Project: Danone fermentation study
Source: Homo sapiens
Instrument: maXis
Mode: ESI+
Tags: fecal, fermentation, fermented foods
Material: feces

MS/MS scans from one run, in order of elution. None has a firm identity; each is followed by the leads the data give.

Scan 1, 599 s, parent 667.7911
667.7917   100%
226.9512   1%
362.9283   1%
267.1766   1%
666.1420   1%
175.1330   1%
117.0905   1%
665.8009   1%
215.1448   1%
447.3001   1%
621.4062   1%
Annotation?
Likely inorganic or metal-containing ion. A better scan would help confirm this. Estimated probability 0.78.

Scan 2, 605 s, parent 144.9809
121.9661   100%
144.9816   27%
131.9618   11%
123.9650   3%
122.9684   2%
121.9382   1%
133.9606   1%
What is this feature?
Likely inorganic or metal-containing ion. Estimated probability 0.80.

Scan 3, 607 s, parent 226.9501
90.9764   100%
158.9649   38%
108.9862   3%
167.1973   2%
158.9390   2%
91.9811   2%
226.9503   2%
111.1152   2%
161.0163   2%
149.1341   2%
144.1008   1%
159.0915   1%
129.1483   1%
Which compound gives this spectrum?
Likely salt cluster ion: C3H3O6Na4+. A better scan would help confirm this. Estimated probability 0.93.

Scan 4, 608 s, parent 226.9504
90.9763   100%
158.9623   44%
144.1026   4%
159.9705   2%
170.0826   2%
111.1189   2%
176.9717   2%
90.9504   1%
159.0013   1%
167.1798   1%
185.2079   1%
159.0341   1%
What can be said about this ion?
Likely salt cluster ion: C3HO4F3Na3+. A better scan would help confirm this. Estimated probability 0.89.

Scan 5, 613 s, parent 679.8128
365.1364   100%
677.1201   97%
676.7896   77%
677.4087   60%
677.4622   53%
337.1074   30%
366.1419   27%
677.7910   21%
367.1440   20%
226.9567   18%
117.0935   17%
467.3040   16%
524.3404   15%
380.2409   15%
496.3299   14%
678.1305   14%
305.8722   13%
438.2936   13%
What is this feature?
No formula scored well. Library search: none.

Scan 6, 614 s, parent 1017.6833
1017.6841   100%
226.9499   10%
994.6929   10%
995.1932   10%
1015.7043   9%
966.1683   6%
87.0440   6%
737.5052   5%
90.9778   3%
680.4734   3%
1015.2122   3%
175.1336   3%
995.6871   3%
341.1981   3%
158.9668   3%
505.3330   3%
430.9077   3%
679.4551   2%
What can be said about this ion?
By mass alone: 87.0440 C4H7O2+. No formula scored well. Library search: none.

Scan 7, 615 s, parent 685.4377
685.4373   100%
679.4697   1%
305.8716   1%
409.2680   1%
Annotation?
Tentative composition C42H63NaO4P+. This ion alone may not settle the call.

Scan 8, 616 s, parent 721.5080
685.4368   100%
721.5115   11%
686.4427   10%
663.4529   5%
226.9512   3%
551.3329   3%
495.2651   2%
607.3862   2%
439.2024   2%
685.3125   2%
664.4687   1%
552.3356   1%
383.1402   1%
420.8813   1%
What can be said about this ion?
Tentative composition C44H70N2O4P+. This ion alone may not settle the call. Much of the strong signal is not assigned to this ion.

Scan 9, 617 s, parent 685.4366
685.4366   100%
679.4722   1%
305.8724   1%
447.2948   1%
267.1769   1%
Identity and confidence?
Tentative composition C42H63NaO4P+. This ion alone may not settle the call.

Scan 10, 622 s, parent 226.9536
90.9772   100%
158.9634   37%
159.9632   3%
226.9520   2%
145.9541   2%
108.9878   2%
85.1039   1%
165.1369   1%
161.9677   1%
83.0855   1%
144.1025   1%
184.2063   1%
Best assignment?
Likely salt cluster ion: C3HO4F3Na3+. Estimated probability 0.97.

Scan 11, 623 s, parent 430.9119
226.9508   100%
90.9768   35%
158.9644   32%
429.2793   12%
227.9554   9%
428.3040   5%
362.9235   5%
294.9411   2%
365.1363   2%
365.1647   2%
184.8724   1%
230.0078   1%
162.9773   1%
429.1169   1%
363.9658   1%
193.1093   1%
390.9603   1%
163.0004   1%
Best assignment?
Likely inorganic or metal-containing ion. Estimated probability 0.80.

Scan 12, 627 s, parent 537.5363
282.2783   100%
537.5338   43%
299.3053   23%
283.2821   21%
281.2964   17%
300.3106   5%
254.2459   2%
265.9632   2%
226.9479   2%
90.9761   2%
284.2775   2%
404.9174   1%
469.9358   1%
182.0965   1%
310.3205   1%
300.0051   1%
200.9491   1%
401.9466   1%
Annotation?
Tentatively N-[2-(hexadecanoylamino)ethyl]hexadecanamide, CCCCCCCCCCCCCCCC(=O)NCCNC(=O)CCCCCCCCCCCCCCC or a related isomer (C34H68N2O2, [M+H]+). A better scan would help confirm this. Estimated probability 0.70.
Possible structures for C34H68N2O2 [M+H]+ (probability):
  70% N-[2-(hexadecanoylamino)ethyl]hexadecanamide, CCCCCCCCCCCCCCCC(=O)NCCNC(=O)CCCCCCCCCCCCCCC
  30% other
Peaks:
  282.2783: C18H36NO+
  299.3053: C18H39N2O+
  537.5338: C34H69N2O2+ (precursor)

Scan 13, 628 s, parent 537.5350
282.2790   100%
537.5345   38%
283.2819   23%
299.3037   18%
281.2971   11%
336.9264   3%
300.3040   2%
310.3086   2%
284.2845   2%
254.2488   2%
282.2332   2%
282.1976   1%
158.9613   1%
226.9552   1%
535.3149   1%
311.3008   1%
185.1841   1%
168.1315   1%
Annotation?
Tentatively N-[2-(hexadecanoylamino)ethyl]hexadecanamide, CCCCCCCCCCCCCCCC(=O)NCCNC(=O)CCCCCCCCCCCCCCC or a related isomer (C34H68N2O2, [M+H]+). Likely class: Fatty Acyls. Estimated probability 0.68.
Possible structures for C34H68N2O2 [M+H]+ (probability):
  68% N-[2-(hexadecanoylamino)ethyl]hexadecanamide, CCCCCCCCCCCCCCCC(=O)NCCNC(=O)CCCCCCCCCCCCCCC
  32% other
Peaks:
  282.2790: C18H36NO+
  299.3037: C18H39N2O+
  537.5345: C34H69N2O2+ (precursor)

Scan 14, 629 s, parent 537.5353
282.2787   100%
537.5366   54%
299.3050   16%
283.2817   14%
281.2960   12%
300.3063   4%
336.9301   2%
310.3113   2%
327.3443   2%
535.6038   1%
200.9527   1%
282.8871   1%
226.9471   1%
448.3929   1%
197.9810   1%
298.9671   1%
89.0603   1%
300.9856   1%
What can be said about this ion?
Tentatively N-[2-(hexadecanoylamino)ethyl]hexadecanamide, CCCCCCCCCCCCCCCC(=O)NCCNC(=O)CCCCCCCCCCCCCCC or a related isomer (C34H68N2O2, [M+H]+). Likely class: Fatty Acyls. Estimated probability 0.67.
Possible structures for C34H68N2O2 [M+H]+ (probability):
  67% N-[2-(hexadecanoylamino)ethyl]hexadecanamide, CCCCCCCCCCCCCCCC(=O)NCCNC(=O)CCCCCCCCCCCCCCC
  33% other
Peaks:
  281.2960: C18H37N2+
  282.2787: C18H36NO+
  299.3050: C18H39N2O+
  537.5366: C34H69N2O2+ (precursor)

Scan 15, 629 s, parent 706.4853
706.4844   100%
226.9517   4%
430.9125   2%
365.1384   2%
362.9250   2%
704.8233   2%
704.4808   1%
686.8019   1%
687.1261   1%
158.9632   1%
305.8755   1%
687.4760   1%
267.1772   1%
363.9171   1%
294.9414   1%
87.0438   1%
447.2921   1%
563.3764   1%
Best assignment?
By mass alone: 87.0438 C4H7O2+. No formula scored well. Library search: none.

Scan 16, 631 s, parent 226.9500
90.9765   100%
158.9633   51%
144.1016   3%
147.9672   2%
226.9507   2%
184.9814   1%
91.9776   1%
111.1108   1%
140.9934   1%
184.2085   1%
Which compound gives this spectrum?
Likely salt cluster ion: C3HO4F3Na3+. A better scan would help confirm this. Estimated probability 0.95.

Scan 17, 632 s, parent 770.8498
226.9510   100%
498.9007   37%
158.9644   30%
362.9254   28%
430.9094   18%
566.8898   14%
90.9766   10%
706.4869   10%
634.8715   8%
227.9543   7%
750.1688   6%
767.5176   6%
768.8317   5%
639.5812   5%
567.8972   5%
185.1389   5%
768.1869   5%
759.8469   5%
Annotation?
Likely salt cluster ion: C11H7O18F6Na10+. A better scan would help confirm this. Estimated probability 0.77.

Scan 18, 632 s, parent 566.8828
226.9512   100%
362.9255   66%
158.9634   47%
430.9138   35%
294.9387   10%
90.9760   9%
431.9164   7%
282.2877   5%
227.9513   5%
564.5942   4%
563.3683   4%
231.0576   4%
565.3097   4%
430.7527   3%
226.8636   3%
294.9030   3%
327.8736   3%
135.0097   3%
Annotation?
Likely inorganic or metal-containing ion. Estimated probability 0.80.

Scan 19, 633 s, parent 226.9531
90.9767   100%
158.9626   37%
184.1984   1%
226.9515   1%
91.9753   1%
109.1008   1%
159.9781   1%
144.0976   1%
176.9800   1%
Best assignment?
Likely salt cluster ion: C3HO4F3Na3+. Estimated probability 0.97.

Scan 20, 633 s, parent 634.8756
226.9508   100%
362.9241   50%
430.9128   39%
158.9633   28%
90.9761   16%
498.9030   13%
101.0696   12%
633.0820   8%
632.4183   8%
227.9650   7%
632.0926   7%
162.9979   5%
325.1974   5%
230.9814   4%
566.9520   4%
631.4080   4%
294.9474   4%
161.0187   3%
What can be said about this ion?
Likely inorganic or metal-containing ion. Estimated probability 0.80.

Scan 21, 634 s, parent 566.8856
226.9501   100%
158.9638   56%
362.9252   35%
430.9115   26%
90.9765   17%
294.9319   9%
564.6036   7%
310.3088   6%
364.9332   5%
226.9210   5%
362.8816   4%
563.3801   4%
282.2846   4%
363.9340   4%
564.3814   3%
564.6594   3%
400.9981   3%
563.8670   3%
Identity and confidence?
Likely inorganic or metal-containing ion. Estimated probability 0.80.

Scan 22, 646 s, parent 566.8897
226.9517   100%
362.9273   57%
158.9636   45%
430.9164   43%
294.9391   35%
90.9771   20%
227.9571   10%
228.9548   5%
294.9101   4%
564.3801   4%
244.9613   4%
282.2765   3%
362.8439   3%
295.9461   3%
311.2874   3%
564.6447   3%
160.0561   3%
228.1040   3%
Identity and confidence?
Likely inorganic or metal-containing ion. Estimated probability 0.80.

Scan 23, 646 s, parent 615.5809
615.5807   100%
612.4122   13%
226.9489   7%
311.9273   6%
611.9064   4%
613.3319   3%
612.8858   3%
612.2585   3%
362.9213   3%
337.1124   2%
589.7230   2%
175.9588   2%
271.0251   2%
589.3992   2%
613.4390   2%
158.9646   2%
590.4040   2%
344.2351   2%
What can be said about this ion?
Tentative composition C38H76N2NaO2+. This ion alone may not settle the call.

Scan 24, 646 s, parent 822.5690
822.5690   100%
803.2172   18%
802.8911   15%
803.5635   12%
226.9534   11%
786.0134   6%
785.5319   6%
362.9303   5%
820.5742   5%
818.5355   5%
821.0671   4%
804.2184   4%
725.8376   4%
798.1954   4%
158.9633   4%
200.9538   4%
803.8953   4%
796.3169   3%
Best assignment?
No formula scored well. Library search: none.

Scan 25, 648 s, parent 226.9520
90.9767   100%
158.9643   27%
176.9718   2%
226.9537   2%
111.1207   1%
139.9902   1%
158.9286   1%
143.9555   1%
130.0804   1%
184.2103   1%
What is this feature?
Likely salt cluster ion: C3HO4F3Na3+. Estimated probability 0.97.
